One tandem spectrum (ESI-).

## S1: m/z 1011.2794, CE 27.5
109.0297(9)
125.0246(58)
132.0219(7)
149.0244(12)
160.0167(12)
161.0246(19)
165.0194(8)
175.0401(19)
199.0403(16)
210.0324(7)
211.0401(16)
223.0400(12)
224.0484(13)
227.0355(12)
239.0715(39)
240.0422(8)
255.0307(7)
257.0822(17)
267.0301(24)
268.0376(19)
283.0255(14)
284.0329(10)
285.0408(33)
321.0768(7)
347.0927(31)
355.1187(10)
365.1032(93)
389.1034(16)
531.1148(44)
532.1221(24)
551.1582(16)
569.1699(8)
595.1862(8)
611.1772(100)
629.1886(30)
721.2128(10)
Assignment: By mass alone: 125.0246 C6H5O3-, 109.0297 C6H5O2-.
